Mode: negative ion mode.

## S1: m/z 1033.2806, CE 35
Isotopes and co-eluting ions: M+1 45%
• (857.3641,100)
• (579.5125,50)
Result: Ion formula probably C47H53O26-. A better scan would help confirm this. Much of the strong signal is not assigned to this ion. Eluted at 45.9 min.

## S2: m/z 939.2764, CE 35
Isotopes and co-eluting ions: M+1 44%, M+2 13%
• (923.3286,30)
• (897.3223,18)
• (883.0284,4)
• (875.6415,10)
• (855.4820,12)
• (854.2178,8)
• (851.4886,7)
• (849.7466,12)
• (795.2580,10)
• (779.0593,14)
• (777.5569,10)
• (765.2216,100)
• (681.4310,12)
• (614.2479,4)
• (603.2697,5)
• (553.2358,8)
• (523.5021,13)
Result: Ion formula probably C42H51O24-. A better scan would help confirm this. Much of the strong signal is not assigned to this ion. Eluted at 45.8 min.

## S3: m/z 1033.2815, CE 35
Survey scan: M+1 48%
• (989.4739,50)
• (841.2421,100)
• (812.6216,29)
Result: Ion formula probably C47H53O26-. Estimated probability 0.71. Eluted at 45.8 min.
Annotated peaks: 841.2421 = C37H45O22- loss of C10H8O4

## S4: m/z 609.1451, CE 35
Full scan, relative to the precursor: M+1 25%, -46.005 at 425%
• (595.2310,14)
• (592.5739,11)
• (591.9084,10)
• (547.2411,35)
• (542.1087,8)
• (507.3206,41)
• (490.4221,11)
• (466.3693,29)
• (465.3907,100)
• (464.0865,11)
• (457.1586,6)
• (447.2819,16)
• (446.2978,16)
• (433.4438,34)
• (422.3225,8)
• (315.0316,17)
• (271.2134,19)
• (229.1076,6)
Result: Ion formula probably C27H29O16-. Much of the strong signal is not assigned to this ion. Eluted at 46.2 min.

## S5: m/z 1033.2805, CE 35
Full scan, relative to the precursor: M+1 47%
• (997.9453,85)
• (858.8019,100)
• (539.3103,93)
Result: Ion formula probably C47H53O26-. A better scan would help confirm this. Much of the strong signal is not assigned to this ion. Eluted at 45.9 min.

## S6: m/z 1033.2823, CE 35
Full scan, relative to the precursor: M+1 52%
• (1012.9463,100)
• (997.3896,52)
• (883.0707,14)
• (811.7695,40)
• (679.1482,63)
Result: Ion formula probably C47H53O26-. A better scan would help confirm this. Much of the strong signal is not assigned to this ion. Eluted at 45.8 min.

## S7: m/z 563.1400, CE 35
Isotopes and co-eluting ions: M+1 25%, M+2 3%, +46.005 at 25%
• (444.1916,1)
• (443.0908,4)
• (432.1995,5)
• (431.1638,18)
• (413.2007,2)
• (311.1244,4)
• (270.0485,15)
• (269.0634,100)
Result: Ion formula C26H27O14-; adduct and structure open. A better scan would help confirm this. Eluted at 46.0 min.

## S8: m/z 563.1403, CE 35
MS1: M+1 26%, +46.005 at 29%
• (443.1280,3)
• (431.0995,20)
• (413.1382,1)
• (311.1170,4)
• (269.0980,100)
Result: Ion formula probably C26H27O14-. A better scan would help confirm this. Estimated probability 0.73. Eluted at 46.4 min.
Annotated peaks: 431.0995 = C21H19O10- loss of C5H8O4 | 269.0980 = C20H13O-

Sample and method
Listed for the study as a whole: Petroselinum crispum, blank sample
MS platform: LTQ-FT (Thermo Fisher Scientific)
Sample metadata: tissue: shoot; organism: Petroselinum crispum; cultivar: Paramount; treatment: greenhouse grown
Study: LC-MS analysis of parsley
